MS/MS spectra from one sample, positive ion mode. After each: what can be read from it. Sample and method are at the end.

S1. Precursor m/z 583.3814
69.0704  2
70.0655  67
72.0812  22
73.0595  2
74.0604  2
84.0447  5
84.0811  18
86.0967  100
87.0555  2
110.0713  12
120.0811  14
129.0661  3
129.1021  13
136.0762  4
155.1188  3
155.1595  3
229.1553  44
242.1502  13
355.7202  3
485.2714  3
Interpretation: Ion formula probably C28H51N6O7+. Elutes at 3.6 min.
Peaks: 242.1502 C11H20N3O3+ | 229.1553 C11H21N2O3+ | 136.0762 C8H10NO+ | 129.1021 C6H13N2O+ | 120.0811 C8H10N+ | 110.0713 C5H8N3+ | 86.0967 C5H12N+ | 84.0811 C5H10N+ | 84.0447 C4H6NO+ | 72.0812 C4H10N+ | 70.0655 C4H8N+

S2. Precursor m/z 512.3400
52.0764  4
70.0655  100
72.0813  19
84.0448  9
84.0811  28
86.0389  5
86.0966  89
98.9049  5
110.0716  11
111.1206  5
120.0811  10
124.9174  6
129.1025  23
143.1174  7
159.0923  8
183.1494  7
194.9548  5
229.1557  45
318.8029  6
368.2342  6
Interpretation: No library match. No formula scored well. Low-mass fragments fit 159.0923 C10H11N2+, 129.1025 C6H13N2O+, 120.0811 C8H10N+, 110.0716 C5H8N3+, 86.0966 C5H12N+, 84.0811 C5H10N+, 84.0448 C4H6NO+, 72.0813 C4H10N+, 70.0655 C4H8N+. Often a marker: 86.0966 (leucine or isoleucine immonium), 84.0811 (lysine or pipecolate immonium), 70.0655 (proline immonium); isomers are possible. Elutes at 3.6 min.

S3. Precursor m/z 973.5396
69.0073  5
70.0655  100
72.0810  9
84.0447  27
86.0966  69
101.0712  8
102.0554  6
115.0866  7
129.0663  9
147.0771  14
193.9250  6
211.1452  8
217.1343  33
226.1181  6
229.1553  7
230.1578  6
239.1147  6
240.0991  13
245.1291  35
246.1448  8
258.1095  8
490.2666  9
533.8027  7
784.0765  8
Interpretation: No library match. No formula scored well. Low-mass fragments fit 147.0771 C5H11N2O3+, 129.0663 C5H9N2O2+, 115.0866 C5H11N2O+, 102.0554 C4H8NO2+, 101.0712 C4H9N2O+, 86.0966 C5H12N+, 84.0447 C4H6NO+, 72.0810 C4H10N+, 70.0655 C4H8N+. Often a marker: 86.0966 (leucine or isoleucine immonium), 84.0447 (glutamate or glutamine fragment), 70.0655 (proline immonium); isomers are possible. Elutes at 3.7 min.

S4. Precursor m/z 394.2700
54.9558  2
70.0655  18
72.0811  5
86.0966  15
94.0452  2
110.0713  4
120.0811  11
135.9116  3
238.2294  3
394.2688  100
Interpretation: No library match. Ranked ion formulas (unconfirmed): C21H36N3O4+ 0.89. If right, neutral C21H35N3O4, [M+H]+. If C21H36N3O4+: peaks explained: 120.0811 C8H10N+, 110.0713 C5H8N3+, 86.0966 C5H12N+, 72.0811 C4H10N+, 70.0655 C4H8N+. Elutes at 3.7 min.

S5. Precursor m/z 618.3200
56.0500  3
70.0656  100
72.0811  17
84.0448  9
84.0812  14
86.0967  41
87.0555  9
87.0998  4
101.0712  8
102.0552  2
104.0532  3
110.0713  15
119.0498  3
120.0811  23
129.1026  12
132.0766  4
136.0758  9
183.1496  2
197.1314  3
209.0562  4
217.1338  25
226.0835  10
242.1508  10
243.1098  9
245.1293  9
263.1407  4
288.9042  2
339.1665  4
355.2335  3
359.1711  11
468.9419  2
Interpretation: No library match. No formula scored well. Low-mass fragments fit 136.0758 C8H10NO+, 129.1026 C6H13N2O+, 120.0811 C8H10N+, 110.0713 C5H8N3+, 101.0712 C4H9N2O+, 87.0555 C3H7N2O+, 86.0967 C5H12N+, 84.0812 C5H10N+, 84.0448 C4H6NO+, 72.0811 C4H10N+, 70.0656 C4H8N+. Often a marker: 120.0811 (phenylalanine immonium), 86.0967 (leucine or isoleucine immonium), 70.0656 (proline immonium); isomers are possible. Elutes at 3.7 min.

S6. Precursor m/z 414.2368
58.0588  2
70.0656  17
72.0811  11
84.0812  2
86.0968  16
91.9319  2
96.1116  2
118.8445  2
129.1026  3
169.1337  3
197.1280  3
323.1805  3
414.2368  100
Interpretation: Ion formula probably C23H32N3O4+. Possibly formed in the source. Elutes at 3.7 min.
Peaks: 414.2368 C23H32N3O4+ precursor | 197.1280 C10H17N2O2+ | 169.1337 C9H17N2O+ | 129.1026 C6H13N2O+ | 86.0968 C5H12N+ | 84.0812 C5H10N+ | 72.0811 C4H10N+ | 70.0656 C4H8N+

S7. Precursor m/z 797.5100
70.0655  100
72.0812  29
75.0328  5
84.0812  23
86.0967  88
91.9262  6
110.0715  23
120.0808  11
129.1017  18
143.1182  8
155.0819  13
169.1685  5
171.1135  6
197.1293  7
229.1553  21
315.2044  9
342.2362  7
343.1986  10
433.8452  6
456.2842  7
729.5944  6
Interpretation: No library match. No formula scored well. Low-mass fragments fit 171.1135 C8H15N2O2+, 155.0819 C7H11N2O2+, 143.1182 C7H15N2O+, 120.0808 C8H10N+, 110.0715 C5H8N3+, 86.0967 C5H12N+, 84.0812 C5H10N+, 72.0812 C4H10N+, 70.0655 C4H8N+. Often a marker: 110.0715 (histidine immonium), 86.0967 (leucine or isoleucine immonium), 84.0812 (lysine or pipecolate immonium); isomers are possible. Elutes at 3.7 min.

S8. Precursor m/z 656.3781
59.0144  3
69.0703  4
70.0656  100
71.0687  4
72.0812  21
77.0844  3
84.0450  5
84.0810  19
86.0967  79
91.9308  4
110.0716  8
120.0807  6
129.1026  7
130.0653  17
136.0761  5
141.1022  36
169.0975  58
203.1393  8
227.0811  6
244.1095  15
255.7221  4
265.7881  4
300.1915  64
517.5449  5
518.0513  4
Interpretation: Ion formula probably C33H50N7O7+. Elutes at 3.8 min.
Peaks: 300.1915 C14H26N3O4+ | 244.1095 C15H16O3+• | 227.0811 C13H11N2O2+ | 203.1393 C9H19N2O3+ | 169.0975 C8H13N2O2+ | 141.1022 C7H13N2O+ | 136.0761 C8H10NO+ | 130.0653 C9H8N+ | 129.1026 C6H13N2O+ | 120.0807 C8H10N+ | 110.0716 C5H8N3+ | 86.0967 C5H12N+ | 84.0810 C5H10N+ | 84.0450 C4H6NO+ | 72.0812 C4H10N+ | 70.0656 C4H8N+ | 69.0703 C5H9+

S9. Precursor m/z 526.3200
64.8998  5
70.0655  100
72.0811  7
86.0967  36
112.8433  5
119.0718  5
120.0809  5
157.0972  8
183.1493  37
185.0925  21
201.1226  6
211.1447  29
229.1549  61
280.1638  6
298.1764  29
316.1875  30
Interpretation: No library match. No formula scored well. Low-mass fragments fit 157.0972 C7H13N2O2+, 86.0967 C5H12N+, 72.0811 C4H10N+, 70.0655 C4H8N+. Often a marker: 86.0967 (leucine or isoleucine immonium), 70.0655 (proline immonium); isomers are possible. Elutes at 4.0 min.

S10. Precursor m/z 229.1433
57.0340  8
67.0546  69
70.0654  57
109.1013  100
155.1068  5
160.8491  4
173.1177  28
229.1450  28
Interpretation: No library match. No formula scored well. Low-mass fragments fit 173.1177 C9H17O3+, 155.1068 C9H15O2+, 109.1013 C8H13+, 70.0654 C4H8N+, 67.0546 C5H7+, 57.0340 C3H5O+. Often a marker: 70.0654 (proline immonium); isomers are possible. Elutes at 4.1 min.

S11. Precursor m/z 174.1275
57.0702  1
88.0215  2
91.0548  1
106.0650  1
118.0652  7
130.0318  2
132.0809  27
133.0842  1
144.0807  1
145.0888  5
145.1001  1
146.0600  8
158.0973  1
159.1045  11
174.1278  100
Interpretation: [M+H]+ of C12H15N; probably 2,2,4-Trimethyl-1,2-dihydroquinoline, CC1=CC(C)(C)Nc2ccccc21 or a near isomer. Elutes at 4.2 min.
Possible structures for C12H15N [M+H]+ (probability): 2,2,4-Trimethyl-1,2-dihydroquinoline, CC1=CC(C)(C)Nc2ccccc21: 44% | other: 56%
Peaks: 174.1278 C12H16N+ precursor | 159.1045 C11H13N+• | 158.0973 C11H12N+ loss of CH4 | 145.0888 C10H11N+• | 144.0807 C10H10N+ loss of C2H6 | 132.0809 C9H10N+ loss of C3H6 | 118.0652 C8H8N+ loss of C4H8 | 106.0650 C7H8N+ loss of C5H8 | 91.0548 C7H7+ loss of C5H9N | 57.0702 C4H9+

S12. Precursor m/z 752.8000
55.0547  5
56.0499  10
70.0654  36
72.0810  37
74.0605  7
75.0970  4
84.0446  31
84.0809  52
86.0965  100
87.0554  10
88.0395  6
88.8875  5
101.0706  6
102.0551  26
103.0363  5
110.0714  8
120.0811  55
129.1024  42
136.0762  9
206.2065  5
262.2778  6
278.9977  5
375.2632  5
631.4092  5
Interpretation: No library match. Ranked ion formulas (unconfirmed): C53H102N+ 0.55. Low-mass fragments fit 120.0811 C8H10N+, 86.0965 C5H12N+, 84.0809 C5H10N+, 72.0810 C4H10N+, 70.0654 C4H8N+, 56.0499 C3H6N+. Often a marker: 120.0811 (phenylalanine immonium), 86.0965 (leucine or isoleucine immonium), 84.0809 (lysine or pipecolate immonium); isomers are possible. Elutes at 4.5 min.

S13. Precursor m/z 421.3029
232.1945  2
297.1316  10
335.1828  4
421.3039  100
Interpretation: Composition C22H42N2NaO4+; not identified further. Another ion of the same compound would help confirm this. Elutes at 4.5 min.

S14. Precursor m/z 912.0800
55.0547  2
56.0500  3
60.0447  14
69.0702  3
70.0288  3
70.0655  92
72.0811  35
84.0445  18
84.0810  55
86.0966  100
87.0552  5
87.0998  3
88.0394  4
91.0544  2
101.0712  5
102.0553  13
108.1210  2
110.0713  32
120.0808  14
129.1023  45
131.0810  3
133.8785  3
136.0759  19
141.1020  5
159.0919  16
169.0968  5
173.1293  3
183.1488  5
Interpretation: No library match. No formula scored well. Low-mass fragments fit 159.0919 C10H11N2+, 136.0759 C8H10NO+, 129.1023 C6H13N2O+, 120.0808 C8H10N+, 110.0713 C5H8N3+, 102.0553 C4H8NO2+, 87.0552 C3H7N2O+, 86.0966 C5H12N+, 84.0810 C5H10N+, 84.0445 C4H6NO+, 72.0811 C4H10N+, 70.0655 C4H8N+, 60.0447 C2H6NO+. Often a marker: 159.0919 (tryptophan immonium), 136.0759 (tyrosine immonium), 110.0713 (histidine immonium); isomers are possible. Elutes at 4.6 min.

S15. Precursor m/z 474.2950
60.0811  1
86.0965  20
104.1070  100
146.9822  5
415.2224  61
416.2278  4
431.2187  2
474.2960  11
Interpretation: Tentatively the lipid LPC O-14:1 (C22H46NO6P, [M+Na]+). Elutes at 5.7 min.
Peaks: 474.2960 C22H46NNaO6P+ precursor | 415.2224 C19H37NaO6P+ loss of C3H9N | 146.9822 C2H5NaO4P+ | 104.1070 C5H14NO+ | 86.0965 C5H12N+

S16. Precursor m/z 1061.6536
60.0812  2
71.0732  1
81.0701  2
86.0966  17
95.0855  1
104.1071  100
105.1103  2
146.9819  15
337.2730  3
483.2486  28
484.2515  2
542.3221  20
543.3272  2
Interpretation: Ion formula probably C52H100N2NaO14P2+. Elutes at 6.0 min.
Peaks: 146.9819 C2H5NaO4P+ | 104.1071 C5H14NO+ | 86.0966 C5H12N+

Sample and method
Organism or sample type: Mus musculus
Mass spectrometer: Q Exactive
This injection: material: stomach; method: reverse phase C18, positive ESI, Q Exactive; extract: methanol-water (1:1)
Dataset: ABX 3D Mouse Plates 1-16
Accession: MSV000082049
